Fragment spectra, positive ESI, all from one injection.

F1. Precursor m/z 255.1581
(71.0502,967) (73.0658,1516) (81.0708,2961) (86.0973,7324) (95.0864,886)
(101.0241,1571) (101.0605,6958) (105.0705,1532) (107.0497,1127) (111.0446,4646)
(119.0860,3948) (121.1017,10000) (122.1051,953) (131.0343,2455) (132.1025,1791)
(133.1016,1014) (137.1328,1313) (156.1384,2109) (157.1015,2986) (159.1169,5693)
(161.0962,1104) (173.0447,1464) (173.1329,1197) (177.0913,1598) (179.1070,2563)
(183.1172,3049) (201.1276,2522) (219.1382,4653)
Losses from the precursor: 2 H2O to 219.1382, 3 H2O to 201.1276. Small ions: 137.1328 C10H17+, 133.1016 C10H13+, 132.1025 C6H14NO2+, 121.1017 C9H13+, 119.0860 C9H11+, 111.0446 C6H7O2+, 107.0497 C7H7O+, 105.0705 C8H9+, 101.0605 C5H9O2+, 101.0241 C4H5O3+, 95.0864 C7H11+, 86.0973 C5H12N+, 81.0708 C6H9+. It comes off at 7.3 min.

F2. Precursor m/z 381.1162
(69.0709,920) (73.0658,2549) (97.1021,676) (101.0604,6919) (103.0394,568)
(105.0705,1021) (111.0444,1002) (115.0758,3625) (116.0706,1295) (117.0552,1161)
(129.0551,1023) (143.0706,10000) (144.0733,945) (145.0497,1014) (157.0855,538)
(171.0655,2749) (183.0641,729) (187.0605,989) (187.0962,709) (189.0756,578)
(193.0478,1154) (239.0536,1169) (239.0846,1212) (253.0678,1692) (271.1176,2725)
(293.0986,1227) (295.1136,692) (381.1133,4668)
Small ions: 129.0551 C6H9O3+, 117.0552 C5H9O3+, 116.0706 C5H10NO2+, 115.0758 C6H11O2+, 111.0444 C6H7O2+, 105.0705 C8H9+, 103.0394 C4H7O3+, 101.0604 C5H9O2+, 97.1021 C7H13+. It comes off at 7.1 min.

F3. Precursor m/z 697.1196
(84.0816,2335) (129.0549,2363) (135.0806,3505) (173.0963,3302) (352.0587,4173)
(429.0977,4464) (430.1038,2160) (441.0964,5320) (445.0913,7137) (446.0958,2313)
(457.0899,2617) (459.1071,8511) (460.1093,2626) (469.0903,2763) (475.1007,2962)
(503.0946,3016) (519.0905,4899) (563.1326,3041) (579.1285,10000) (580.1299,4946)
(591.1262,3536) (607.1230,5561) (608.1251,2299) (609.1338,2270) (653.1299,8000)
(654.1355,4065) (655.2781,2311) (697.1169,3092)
Small ions: 129.0549 C6H9O3+, 84.0816 C5H10N+. It comes off at 7.2 min.

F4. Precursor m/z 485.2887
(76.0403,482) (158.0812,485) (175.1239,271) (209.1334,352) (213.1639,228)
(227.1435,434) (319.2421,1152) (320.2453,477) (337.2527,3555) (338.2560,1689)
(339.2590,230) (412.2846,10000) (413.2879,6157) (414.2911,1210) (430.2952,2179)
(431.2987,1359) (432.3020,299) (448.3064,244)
Best ion formula, uncertain: C27H42NaO6+. Another ion of the same compound would help confirm this. It comes off at 7.2 min.
Assigned peaks: m/z 412.2846 C23H40O6+•; m/z 227.1435 C16H19O+

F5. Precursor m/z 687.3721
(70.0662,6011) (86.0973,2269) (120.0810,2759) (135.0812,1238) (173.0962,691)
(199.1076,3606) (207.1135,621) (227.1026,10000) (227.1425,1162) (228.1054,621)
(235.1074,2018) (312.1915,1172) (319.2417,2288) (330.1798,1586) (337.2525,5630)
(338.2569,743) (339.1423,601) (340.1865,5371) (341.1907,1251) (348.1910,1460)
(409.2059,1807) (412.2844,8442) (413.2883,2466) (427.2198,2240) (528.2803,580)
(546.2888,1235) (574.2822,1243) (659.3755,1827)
Small ions: 135.0812 C9H11O+, 120.0810 C8H10N+, 86.0973 C5H12N+. It comes off at 7.2 min.

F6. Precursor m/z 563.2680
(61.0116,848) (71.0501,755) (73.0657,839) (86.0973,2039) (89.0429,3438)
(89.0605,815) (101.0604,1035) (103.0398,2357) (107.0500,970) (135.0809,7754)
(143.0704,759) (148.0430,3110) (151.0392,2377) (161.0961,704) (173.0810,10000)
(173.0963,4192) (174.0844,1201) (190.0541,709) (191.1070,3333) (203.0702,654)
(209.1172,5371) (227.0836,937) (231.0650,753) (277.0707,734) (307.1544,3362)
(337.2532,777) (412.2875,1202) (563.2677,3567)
Small ions: 135.0809 C9H11O+, 107.0500 C7H7O+, 103.0398 C4H7O3+, 101.0604 C5H9O2+, 89.0605 C4H9O2+, 86.0973 C5H12N+, 73.0657 C4H9O+. It comes off at 7.1 min.

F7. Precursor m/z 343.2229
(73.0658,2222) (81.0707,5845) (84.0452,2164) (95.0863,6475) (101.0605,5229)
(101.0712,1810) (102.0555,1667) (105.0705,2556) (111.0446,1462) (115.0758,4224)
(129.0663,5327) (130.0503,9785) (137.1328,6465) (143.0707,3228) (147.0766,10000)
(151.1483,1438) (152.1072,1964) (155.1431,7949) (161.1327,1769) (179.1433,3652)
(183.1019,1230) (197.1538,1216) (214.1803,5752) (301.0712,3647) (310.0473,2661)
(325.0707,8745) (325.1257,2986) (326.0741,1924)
Losses from the precursor: C5H7NO3 to 214.1803. Small ions: 161.1327 C12H17+, 151.1483 C11H19+, 147.0766 C5H11N2O3+, 137.1328 C10H17+, 130.0503 C5H8NO3+, 129.0663 C5H9N2O2+, 115.0758 C6H11O2+, 111.0446 C6H7O2+, 105.0705 C8H9+, 102.0555 C4H8NO2+, 101.0712 C4H9N2O+, 101.0605 C5H9O2+, 95.0863 C7H11+, 84.0452 C4H6NO+, 81.0707 C6H9+. It comes off at 7.2 min.

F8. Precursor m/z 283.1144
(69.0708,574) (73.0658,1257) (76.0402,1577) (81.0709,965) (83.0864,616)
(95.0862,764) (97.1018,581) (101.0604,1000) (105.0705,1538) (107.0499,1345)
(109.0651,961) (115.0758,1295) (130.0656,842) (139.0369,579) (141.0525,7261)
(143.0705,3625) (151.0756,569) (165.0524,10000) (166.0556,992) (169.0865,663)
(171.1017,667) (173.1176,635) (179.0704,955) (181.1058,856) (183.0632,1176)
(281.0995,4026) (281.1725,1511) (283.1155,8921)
Likely formula C12H20O6 ([M+Na]+, ion C12H20NaO6+). It comes off at 7.3 min.
Assigned peaks: m/z 283.1155 C12H20NaO6+ (precursor); m/z 183.0632 C7H12NaO4+ (loss of C5H8O2); m/z 179.0704 C10H11O3+ (loss of C2H9NaO3); m/z 173.1176 C9H17O3+ (loss of C3H3NaO3); m/z 171.1017 C9H15O3+ (loss of C3H5NaO3); m/z 169.0865 C9H13O3+ (loss of C3H7NaO3); m/z 165.0524 C7H10NaO3+ (loss of C5H10O3); m/z 151.0756 C9H11O2+ (loss of C3H9NaO4); m/z 141.0525 C5H10NaO3+ (loss of C7H10O3); m/z 139.0369 C5H8NaO3+ (loss of C7H12O3); m/z 115.0758 C6H11O2+ (loss of C6H9NaO4); m/z 109.0651 C7H9O+ (loss of C5H11NaO5); m/z 107.0499 C7H7O+ (loss of C5H13NaO5); m/z 105.0705 C8H9+ (loss of C4H11NaO6); m/z 101.0604 C5H9O2+ (loss of C7H11NaO4); m/z 97.1018 C7H13+ (loss of C5H7NaO6); m/z 95.0862 C7H11+ (loss of C5H9NaO6); m/z 83.0864 C6H11+; m/z 81.0709 C6H9+; m/z 73.0658 C4H9O+; m/z 69.0708 C5H9+

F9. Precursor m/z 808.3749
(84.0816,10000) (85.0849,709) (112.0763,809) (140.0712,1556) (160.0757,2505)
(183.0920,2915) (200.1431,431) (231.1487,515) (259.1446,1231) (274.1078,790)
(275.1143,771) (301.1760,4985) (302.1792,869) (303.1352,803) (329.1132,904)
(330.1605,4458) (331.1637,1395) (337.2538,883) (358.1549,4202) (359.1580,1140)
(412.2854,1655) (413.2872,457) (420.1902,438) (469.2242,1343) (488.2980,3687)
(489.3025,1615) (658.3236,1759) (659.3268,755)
Small ions: 140.0712 C7H10NO2+, 112.0763 C6H10NO+, 84.0816 C5H10N+. It comes off at 7.3 min.

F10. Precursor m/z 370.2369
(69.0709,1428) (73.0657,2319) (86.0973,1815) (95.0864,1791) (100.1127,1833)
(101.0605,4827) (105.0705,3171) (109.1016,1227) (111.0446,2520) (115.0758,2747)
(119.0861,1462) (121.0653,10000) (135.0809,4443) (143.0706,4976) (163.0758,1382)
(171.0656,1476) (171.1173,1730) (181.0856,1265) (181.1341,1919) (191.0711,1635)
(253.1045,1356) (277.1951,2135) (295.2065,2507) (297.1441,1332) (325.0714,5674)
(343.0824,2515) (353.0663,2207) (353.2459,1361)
Best ion formula, uncertain: C23H32NO3+. It comes off at 7.3 min.
Assigned peaks: m/z 295.2065 C21H27O+ (loss of C2H5NO2); m/z 277.1951 C21H25+ (loss of C2H7NO3); m/z 191.0711 C11H11O3+ (loss of C12H21N); m/z 181.0856 C10H13O3+ (loss of C13H19N); m/z 171.1173 C13H15+ (loss of C10H17NO3); m/z 163.0758 C10H11O2+; m/z 135.0809 C9H11O+; m/z 121.0653 C8H9O+; m/z 119.0861 C9H11+; m/z 115.0758 C6H11O2+; m/z 111.0446 C6H7O2+; m/z 109.1016 C8H13+; m/z 105.0705 C8H9+; m/z 101.0605 C5H9O2+; m/z 100.1127 C6H14N+; m/z 95.0864 C7H11+; m/z 86.0973 C5H12N+; m/z 73.0657 C4H9O+; m/z 69.0709 C5H9+

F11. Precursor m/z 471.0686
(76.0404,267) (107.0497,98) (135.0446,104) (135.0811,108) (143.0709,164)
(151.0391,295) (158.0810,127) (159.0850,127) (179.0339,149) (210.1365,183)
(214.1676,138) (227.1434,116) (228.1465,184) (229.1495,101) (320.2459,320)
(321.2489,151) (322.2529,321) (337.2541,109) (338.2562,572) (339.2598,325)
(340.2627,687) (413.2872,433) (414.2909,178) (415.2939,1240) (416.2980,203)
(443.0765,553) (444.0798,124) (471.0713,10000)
Losses from the precursor: CO to 443.0765. Small ions: 135.0811 C9H11O+, 107.0497 C7H7O+. It comes off at 7.3 min.

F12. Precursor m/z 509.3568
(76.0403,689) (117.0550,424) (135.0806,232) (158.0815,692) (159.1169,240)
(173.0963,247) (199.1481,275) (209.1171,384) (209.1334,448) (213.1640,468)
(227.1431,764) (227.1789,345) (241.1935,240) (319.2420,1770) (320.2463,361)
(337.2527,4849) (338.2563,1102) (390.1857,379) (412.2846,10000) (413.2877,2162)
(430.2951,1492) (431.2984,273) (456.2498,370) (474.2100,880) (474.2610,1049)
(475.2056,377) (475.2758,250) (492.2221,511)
Small ions: 158.0815 C7H12NO3+, 76.0403 C2H6NO2+. It comes off at 7.3 min.

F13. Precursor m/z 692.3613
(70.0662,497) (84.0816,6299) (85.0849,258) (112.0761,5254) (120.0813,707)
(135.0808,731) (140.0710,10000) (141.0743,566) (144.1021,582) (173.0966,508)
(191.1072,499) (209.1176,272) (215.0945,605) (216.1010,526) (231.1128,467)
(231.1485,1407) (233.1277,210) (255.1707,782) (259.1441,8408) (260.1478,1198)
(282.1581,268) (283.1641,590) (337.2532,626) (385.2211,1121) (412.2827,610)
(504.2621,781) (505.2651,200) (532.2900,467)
Small ions: 140.0710 C7H10NO2+, 135.0808 C9H11O+, 120.0813 C8H10N+, 112.0761 C6H10NO+, 84.0816 C5H10N+. It comes off at 7.3 min.

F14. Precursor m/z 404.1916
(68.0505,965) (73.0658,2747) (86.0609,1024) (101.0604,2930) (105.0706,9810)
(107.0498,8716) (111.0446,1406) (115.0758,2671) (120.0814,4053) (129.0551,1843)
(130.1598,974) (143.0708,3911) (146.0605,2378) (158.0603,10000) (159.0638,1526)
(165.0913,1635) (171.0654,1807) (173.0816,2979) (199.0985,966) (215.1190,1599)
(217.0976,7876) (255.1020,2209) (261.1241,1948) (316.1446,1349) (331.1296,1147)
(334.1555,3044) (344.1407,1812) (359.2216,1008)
Small ions: 173.0816 C8H13O4+, 130.1598 C8H20N+, 129.0551 C6H9O3+, 120.0814 C8H10N+, 115.0758 C6H11O2+, 111.0446 C6H7O2+, 107.0498 C7H7O+, 105.0706 C8H9+, 101.0604 C5H9O2+, 86.0609 C4H8NO+. It comes off at 7.2 min.

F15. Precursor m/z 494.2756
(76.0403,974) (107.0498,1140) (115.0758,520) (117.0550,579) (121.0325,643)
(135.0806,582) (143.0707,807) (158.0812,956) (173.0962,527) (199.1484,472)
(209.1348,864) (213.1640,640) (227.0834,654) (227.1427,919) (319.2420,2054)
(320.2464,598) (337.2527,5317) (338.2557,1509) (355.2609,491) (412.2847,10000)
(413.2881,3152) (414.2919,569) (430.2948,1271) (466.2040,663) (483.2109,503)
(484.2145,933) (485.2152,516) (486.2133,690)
Small ions: 117.0550 C5H9O3+, 115.0758 C6H11O2+, 107.0498 C7H7O+. It comes off at 7.3 min.

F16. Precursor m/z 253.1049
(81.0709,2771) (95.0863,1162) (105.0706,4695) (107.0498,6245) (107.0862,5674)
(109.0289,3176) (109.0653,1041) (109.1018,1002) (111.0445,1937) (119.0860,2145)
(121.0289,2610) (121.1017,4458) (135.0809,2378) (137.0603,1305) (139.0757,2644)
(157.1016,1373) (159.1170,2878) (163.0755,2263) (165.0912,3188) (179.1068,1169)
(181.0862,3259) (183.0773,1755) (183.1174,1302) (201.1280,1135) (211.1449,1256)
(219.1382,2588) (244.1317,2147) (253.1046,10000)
Small ions: 121.1017 C9H13+, 111.0445 C6H7O2+, 109.1018 C8H13+, 109.0653 C7H9O+, 107.0862 C8H11+, 95.0863 C7H11+. It comes off at 7.2 min.

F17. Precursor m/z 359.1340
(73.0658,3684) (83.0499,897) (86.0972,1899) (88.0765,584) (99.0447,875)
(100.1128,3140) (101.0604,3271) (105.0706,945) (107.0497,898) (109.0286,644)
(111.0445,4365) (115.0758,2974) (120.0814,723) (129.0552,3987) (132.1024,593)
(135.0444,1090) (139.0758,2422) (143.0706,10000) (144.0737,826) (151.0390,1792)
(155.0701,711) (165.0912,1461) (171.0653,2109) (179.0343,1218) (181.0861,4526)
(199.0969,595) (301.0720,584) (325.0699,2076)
Small ions: 132.1024 C6H14NO2+, 129.0552 C6H9O3+, 120.0814 C8H10N+, 115.0758 C6H11O2+, 111.0445 C6H7O2+, 109.0286 C6H5O2+, 107.0497 C7H7O+, 105.0706 C8H9+, 101.0604 C5H9O2+, 100.1128 C6H14N+, 99.0447 C5H7O2+, 88.0765 C4H10NO+, 86.0972 C5H12N+, 83.0499 C5H7O+. It comes off at 7.2 min.

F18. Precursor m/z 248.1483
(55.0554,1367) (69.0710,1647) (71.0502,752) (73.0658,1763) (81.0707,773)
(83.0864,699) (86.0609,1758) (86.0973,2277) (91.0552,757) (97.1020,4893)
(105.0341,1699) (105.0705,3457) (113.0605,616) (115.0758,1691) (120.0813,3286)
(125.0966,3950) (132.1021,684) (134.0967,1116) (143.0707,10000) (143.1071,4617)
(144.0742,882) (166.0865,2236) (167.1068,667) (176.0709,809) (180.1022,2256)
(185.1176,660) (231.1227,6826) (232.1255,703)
Best ion formula, uncertain: C11H22NO5+. It comes off at 7.3 min.
Assigned peaks: m/z 231.1227 C11H19O5+ (loss of NH3); m/z 185.1176 C10H17O3+ (loss of CH5NO2); m/z 180.1022 C10H14NO2+ (loss of CH8O3); m/z 167.1068 C10H15O2+ (loss of CH7NO3); m/z 166.0865 C9H12NO2+ (loss of C2H10O3); m/z 143.1071 C8H15O2+ (loss of C3H7NO3); m/z 125.0966 C8H13O+ (loss of C3H9NO4); m/z 115.0758 C6H11O2+ (loss of C5H11NO3); m/z 113.0605 C6H9O2+ (loss of C5H13NO3); m/z 105.0705 C8H9+ (loss of C3H13NO5); m/z 105.0341 C7H5O+ (loss of C4H17NO4); m/z 97.1020 C7H13+ (loss of C4H9NO5); m/z 91.0552 C7H7+ (loss of C4H15NO5); m/z 83.0864 C6H11+ (loss of C5H11NO5); m/z 81.0707 C6H9+ (loss of C5H13NO5); m/z 73.0658 C4H9O+ (loss of C7H13NO4); m/z 71.0502 C4H7O+ (loss of C7H15NO4); m/z 69.0710 C5H9+ (loss of C6H13NO5); m/z 55.0554 C4H7+ (loss of C7H15NO5)

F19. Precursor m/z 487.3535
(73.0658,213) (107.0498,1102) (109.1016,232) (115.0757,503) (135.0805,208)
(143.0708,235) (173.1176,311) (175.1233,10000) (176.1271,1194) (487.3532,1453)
Small ions: 115.0757 C6H11O2+, 107.0498 C7H7O+. Ranked ion formulas (unconfirmed): C29H47N2O4+ 0.42. It comes off at 7.2 min.

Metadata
Organism or sample type: Fusarium fujikuroi
Instrument: Q Exactive
Study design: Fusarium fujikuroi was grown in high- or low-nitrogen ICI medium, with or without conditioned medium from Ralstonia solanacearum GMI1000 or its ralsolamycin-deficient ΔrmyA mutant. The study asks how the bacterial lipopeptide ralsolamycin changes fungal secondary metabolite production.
Sample metadata: treatment: conditioned medium of R. solanacearum GMI1000 (ralsolamycin producer); medium: high-nitrogen ICI medium (60 mM NH4NO3); material: culture extract
Project: Fusarium
Keywords: Co-Culture 10% ICI 100% ICI
